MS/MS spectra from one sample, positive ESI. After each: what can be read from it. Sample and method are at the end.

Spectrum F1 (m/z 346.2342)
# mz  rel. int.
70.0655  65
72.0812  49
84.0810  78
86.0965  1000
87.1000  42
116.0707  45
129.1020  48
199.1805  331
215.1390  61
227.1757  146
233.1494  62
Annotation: [M+H]+ of C16H31N3O5; a weak lead is Leu-Leu-Thr, CC(C)CC(N)C(=O)NC(CC(C)C)C(=O)NC(C(=O)O)C(C)O or something close to it. RT = 85 s.
Assigned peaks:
  70.0655 C4H8N+
  72.0812 C4H10N+
  84.0810 C5H10N+
  86.0965 C5H12N+
  116.0707 C5H10NO2+
  129.1020 C6H13N2O+
  199.1805 C11H23N2O+
  215.1390 C10H19N2O3+
  227.1757 C12H23N2O2+
  233.1494 C10H21N2O4+

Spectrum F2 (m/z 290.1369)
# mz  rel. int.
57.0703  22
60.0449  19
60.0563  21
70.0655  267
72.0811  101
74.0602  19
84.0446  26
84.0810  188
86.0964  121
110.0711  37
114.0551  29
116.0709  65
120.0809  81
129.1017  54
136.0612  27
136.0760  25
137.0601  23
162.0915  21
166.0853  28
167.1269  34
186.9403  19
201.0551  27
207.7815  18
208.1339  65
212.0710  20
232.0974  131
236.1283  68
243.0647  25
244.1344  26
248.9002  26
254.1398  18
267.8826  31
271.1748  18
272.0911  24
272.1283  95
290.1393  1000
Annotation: Ion formula probably C16H20NO4+. RT = 80 s.
Assigned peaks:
  57.0703 C4H9+
  60.0449 C2H6NO+
  70.0655 C4H8N+
  72.0811 C4H10N+
  74.0602 C3H8NO+
  84.0446 C4H6NO+
  84.0810 C5H10N+
  86.0964 C5H12N+
  114.0551 C5H8NO2+
  116.0709 C5H10NO2+
  120.0809 C8H10N+
  136.0612 C4H10NO4+
  136.0760 C8H10NO+
  137.0601 C8H9O2+
  162.0915 C10H12NO+
  166.0853 C9H12NO2+
  201.0551 C12H9O3+
  208.1339 C12H18NO2+
  212.0710 C13H10NO2+
  232.0974 C13H14NO3+
  236.1283 C13H18NO3+
  272.1283 C16H18NO3+
  290.1393 C16H20NO4+ (precursor)

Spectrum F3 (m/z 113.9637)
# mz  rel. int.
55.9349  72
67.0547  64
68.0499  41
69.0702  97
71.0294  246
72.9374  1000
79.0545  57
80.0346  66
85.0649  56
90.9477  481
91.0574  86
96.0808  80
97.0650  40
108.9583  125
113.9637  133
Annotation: Probably not a sample metabolite as such: iron adduct ion, FeC2H4NO+. RT = 85 s

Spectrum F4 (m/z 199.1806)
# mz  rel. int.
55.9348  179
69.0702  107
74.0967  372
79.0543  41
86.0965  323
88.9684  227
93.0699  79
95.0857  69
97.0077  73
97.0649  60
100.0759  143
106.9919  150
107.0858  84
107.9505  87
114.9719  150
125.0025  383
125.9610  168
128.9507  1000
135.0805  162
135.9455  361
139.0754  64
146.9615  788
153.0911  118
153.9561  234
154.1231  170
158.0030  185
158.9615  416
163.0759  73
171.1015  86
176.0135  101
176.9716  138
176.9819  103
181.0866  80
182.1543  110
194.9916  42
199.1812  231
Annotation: Ion formula probably C11H23N2O+. This scan alone may not settle the call. Some main peaks are unassigned, so the spectrum may be mixed. RT = 91 s

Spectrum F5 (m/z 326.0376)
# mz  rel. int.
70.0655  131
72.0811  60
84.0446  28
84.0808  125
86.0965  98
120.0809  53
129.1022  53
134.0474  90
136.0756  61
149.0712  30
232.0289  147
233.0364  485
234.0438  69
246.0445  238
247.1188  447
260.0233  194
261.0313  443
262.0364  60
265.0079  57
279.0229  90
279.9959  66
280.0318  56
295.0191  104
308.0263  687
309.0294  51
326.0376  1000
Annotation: Likely Urothion, CSc1c(C(O)CO)sc2nc3nc(N)[nH]c(=O)c3nc12 (C11H11N5O3S2, [M+H]+). Class: Pteridines and derivatives. RT = 88 s.
Assigned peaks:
  70.0655 C4H8N+
  84.0446 C4H6NO+
  120.0809 C8H10N+
  134.0474 C7H6N2O+•
  136.0756 C8H10NO+
  149.0712 C8H9N2O+
  232.0289 C9H6N5OS+
  233.0364 C9H7N5OS+•
  234.0438 C9H8N5OS+
  246.0445 C10H8N5OS+
  260.0233 C10H6N5O2S+
  261.0313 C10H7N5O2S+•
  279.9959 C9H6N5O2S2+
  280.0318 C10H10N5OS2+
  295.0191 C10H9N5O2S2+•
  308.0263 C11H10N5O2S2+
  326.0376 C11H12N5O3S2+ (precursor)
Possible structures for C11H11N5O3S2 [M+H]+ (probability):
  Urothion, CSc1c(C(O)CO)sc2nc3nc(N)[nH]c(=O)c3nc12: 75%
  none of these: 25%

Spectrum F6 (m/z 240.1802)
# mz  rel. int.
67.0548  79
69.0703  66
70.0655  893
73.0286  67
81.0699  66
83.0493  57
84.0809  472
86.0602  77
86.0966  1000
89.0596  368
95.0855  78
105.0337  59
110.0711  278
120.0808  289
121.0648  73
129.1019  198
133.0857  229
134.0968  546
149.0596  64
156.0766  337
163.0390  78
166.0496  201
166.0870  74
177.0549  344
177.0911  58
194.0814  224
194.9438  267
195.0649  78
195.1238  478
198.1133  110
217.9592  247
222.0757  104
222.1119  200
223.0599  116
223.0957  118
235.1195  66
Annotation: Ion formula probably C10H26NO5+. This spectrum alone may not be enough to confirm it. RT = 88 s

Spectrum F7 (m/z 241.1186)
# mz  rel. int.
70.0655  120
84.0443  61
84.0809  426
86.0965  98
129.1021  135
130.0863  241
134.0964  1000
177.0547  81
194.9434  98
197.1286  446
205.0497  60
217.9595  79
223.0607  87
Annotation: C11H17N2O4+; most likely C11H16N2O4 as [M+H]+. No structure assigned. RT = 79 s.
Assigned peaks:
  70.0655 C4H8N+
  84.0443 C4H6NO+
  84.0809 C5H10N+
  86.0965 C5H12N+
  129.1021 C6H13N2O+
  130.0863 C6H12NO2+
  134.0964 C9H12N+
  177.0547 C10H9O3+
  197.1286 C10H17N2O2+
Possible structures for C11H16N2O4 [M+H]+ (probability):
  NC(CCCCn1cccc1C(=O)O)C(=O)O (in silico): 12%
  none of these: 88%

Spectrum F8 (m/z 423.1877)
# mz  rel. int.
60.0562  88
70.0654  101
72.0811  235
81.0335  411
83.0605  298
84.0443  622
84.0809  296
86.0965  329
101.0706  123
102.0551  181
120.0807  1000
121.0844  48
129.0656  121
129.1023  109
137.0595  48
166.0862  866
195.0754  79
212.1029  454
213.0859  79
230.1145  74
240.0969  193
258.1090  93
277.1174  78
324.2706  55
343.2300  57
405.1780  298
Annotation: C19H27N4O7+; most likely C19H26N4O7 as [M+H]+. No structure assigned. RT = 86 s.
Assigned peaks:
  70.0654 C4H8N+
  72.0811 C4H10N+
  81.0335 C5H5O+
  83.0605 C4H7N2+
  84.0443 C4H6NO+
  84.0809 C5H10N+
  86.0965 C5H12N+
  101.0706 C4H9N2O+
  102.0551 C4H8NO2+
  120.0807 C8H10N+
  129.0656 C5H9N2O2+
  129.1023 C6H13N2O+
  137.0595 C8H9O2+
  166.0862 C9H12NO2+
  212.1029 C9H14N3O3+
  230.1145 C9H16N3O4+
  240.0969 C10H14N3O4+
  258.1090 C10H16N3O5+
  277.1174 C14H17N2O4+
  405.1780 C19H25N4O6+
Possible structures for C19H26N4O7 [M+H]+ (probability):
  Gln-Glu-Phe, NC(=O)CCC(N)C(=O)NC(CCC(=O)O)C(=O)NC(Cc1ccccc1)C(=O)O: 27%
  Glu-Gln-Phe, NC(=O)CCC(NC(=O)C(N)CCC(=O)O)C(=O)NC(Cc1ccccc1)C(=O)O: 10%
  none of these: 63%

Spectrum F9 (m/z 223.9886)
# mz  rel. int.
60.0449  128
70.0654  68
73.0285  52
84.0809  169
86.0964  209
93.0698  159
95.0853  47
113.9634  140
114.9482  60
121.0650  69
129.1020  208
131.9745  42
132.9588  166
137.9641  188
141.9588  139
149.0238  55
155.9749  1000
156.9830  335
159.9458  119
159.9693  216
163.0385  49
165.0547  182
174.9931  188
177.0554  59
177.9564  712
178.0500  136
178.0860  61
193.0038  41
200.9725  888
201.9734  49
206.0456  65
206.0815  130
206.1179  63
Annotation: Likely inorganic or metal-containing ion. RT = 90 s

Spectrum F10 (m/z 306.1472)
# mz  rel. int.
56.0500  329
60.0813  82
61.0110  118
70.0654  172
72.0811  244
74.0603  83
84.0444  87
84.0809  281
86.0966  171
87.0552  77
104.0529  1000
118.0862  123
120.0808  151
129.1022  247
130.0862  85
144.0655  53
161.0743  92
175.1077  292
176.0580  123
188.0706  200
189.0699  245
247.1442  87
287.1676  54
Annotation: Likely Met-Gly-Val, CSCCC(N)C(=O)NCC(=O)NC(C(=O)O)C(C)C or a close isomer (C12H23N3O4S, [M+H]+). Class: Carboxylic acids and derivatives. RT = 82 s.
Assigned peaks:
  56.0500 C3H6N+
  60.0813 C3H10N+
  61.0110 C2H5S+
  70.0654 C4H8N+
  72.0811 C4H10N+
  74.0603 C3H8NO+
  84.0444 C4H6NO+
  84.0809 C5H10N+
  86.0966 C5H12N+
  87.0552 C3H7N2O+
  104.0529 C4H10NS+
  118.0862 C5H12NO2+
  120.0808 C8H10N+
  129.1022 C6H13N2O+
  130.0862 C6H12NO2+
  144.0655 C6H10NO3+
  161.0743 C6H13N2OS+
  175.1077 C7H15N2O3+
  189.0699 C7H13N2O2S+
Possible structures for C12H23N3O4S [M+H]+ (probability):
  Met-Gly-Val, CSCCC(N)C(=O)NCC(=O)NC(C(=O)O)C(C)C: 73%
  none of these: 27%

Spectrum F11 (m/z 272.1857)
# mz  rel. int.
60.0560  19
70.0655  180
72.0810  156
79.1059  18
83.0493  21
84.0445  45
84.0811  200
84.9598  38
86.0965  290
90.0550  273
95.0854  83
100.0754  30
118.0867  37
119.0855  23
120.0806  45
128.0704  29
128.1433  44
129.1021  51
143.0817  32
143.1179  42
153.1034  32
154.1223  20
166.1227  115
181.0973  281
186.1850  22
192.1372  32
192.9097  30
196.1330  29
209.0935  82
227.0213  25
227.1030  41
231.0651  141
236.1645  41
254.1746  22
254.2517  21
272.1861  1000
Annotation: Neutral losses: 2 H2O to 236.1645. Low-mass fragments fit 166.1227 C10H16NO+, 128.1433 C8H18N+, 118.0867 C5H12NO2+, 95.0854 C7H11+, 90.0550 C3H8NO2+, 86.0965 C5H12N+, 84.0811 C5H10N+, 84.0445 C4H6NO+, 83.0493 C5H7O+, 72.0810 C4H10N+, 70.0655 C4H8N+. Often a marker: 86.0965 (leucine or isoleucine immonium), 84.0811 (lysine or pipecolate immonium), 84.0445 (glutamate or glutamine fragment); isomers are possible. Formula: undetermined. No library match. RT = 87 s

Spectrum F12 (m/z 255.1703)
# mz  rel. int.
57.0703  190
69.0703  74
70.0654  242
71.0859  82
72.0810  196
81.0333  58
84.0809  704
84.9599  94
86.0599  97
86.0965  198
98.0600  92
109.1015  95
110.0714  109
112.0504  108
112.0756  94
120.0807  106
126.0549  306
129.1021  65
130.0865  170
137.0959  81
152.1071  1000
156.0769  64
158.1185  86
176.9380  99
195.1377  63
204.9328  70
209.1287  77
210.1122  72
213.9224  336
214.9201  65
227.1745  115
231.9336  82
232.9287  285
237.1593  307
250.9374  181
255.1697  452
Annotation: Ion formula probably C13H23N2O3+. RT = 82 s.
Assigned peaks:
  57.0703 C4H9+
  69.0703 C5H9+
  70.0654 C4H8N+
  71.0859 C5H11+
  72.0810 C4H10N+
  81.0333 C5H5O+
  84.0809 C5H10N+
  86.0599 C4H8NO+
  86.0965 C5H12N+
  98.0600 C5H8NO+
  109.1015 C8H13+
  112.0756 C6H10NO+
  120.0807 C8H10N+
  126.0549 C6H8NO2+
  129.1021 C6H13N2O+
  130.0865 C6H12NO2+
  137.0959 C9H13O+
  152.1071 C9H14NO+
  158.1185 C8H16NO2+
  195.1377 C12H19O2+
  209.1287 C11H17N2O2+
  210.1122 C11H16NO3+
  227.1745 C12H23N2O2+
  237.1593 C13H21N2O2+
  255.1697 C13H23N2O3+ (precursor)

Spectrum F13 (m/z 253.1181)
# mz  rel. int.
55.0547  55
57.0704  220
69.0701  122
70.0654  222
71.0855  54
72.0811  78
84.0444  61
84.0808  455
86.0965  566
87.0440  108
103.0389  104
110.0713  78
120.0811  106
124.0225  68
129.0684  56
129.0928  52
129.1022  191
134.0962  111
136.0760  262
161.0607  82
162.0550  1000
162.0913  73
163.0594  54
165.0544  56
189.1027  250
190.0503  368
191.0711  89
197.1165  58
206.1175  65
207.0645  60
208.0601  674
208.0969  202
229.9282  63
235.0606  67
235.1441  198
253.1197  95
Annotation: Ion formula probably C12H17N2O4+. This scan alone may not settle the call. RT = 91 s.
Assigned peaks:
  55.0547 C4H7+
  57.0704 C4H9+
  69.0701 C5H9+
  70.0654 C4H8N+
  71.0855 C5H11+
  72.0811 C4H10N+
  84.0444 C4H6NO+
  84.0808 C5H10N+
  86.0965 C5H12N+
  87.0440 C4H7O2+
  103.0389 C4H7O3+
  120.0811 C8H10N+
  129.1022 C6H13N2O+
  134.0962 C9H12N+
  136.0760 C8H10NO+
  161.0607 C10H9O2+
  162.0550 C9H8NO2+
  162.0913 C10H12NO+
  165.0544 C9H9O3+
  189.1027 C11H13N2O+
  190.0503 C10H8NO3+
  191.0711 C11H11O3+
  197.1165 C11H17O3+
  207.0645 C11H11O4+
  208.0601 C10H10NO4+
  208.0969 C11H14NO3+
  253.1197 C12H17N2O4+ (precursor)

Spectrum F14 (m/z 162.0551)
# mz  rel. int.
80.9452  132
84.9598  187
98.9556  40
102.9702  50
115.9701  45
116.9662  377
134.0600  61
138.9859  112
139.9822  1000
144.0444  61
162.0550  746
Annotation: Composition C9H8NO2+; not identified further. Possibly formed in the source. Some main peaks are unassigned, so the spectrum may be mixed. RT = 90 s

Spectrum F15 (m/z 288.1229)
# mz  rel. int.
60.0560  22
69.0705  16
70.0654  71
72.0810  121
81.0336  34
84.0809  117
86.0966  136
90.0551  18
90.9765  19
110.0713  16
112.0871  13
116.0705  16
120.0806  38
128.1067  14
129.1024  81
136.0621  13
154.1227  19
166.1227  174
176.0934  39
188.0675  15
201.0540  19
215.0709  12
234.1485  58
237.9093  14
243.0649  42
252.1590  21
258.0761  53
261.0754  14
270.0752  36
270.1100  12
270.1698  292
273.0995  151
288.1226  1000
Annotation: Ion formula probably C16H18NO4+. This spectrum alone may not be enough to confirm it. RT = 84 s.
Assigned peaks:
  69.0705 C5H9+
  70.0654 C4H8N+
  72.0810 C4H10N+
  81.0336 C5H5O+
  84.0809 C5H10N+
  86.0966 C5H12N+
  90.0551 C3H8NO2+
  116.0705 C5H10NO2+
  120.0806 C8H10N+
  201.0540 C12H9O3+
  215.0709 C13H11O3+
  243.0649 C14H11O4+
  258.0761 C14H12NO4+
  273.0995 C15H15NO4+•
  288.1226 C16H18NO4+ (precursor)

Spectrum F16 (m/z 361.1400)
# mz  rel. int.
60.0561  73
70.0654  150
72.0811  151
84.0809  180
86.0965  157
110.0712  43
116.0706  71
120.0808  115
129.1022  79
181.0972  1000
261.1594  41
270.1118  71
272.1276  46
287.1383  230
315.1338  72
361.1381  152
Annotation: C18H21N2O6+; most likely C18H20N2O6 as [M+H]+. No structure assigned. RT = 79 s.
Assigned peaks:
  70.0654 C4H8N+
  72.0811 C4H10N+
  84.0809 C5H10N+
  86.0965 C5H12N+
  116.0706 C5H10NO2+
  120.0808 C8H10N+
  129.1022 C6H13N2O+
  181.0972 C9H13N2O2+
  261.1594 C15H21N2O2+
  270.1118 C16H16NO3+
  272.1276 C16H18NO3+
  287.1383 C16H19N2O3+
  315.1338 C17H19N2O4+
  361.1381 C18H21N2O6+ (precursor)

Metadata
Source: Homo sapiens
Acquired on: Q Exactive
Sample: treatment: stored in buffer; material: stool; method: C18 RP UHPLC positive, Q Exactive
Project: Neurogerm Core buffer-stored samples.
Tags: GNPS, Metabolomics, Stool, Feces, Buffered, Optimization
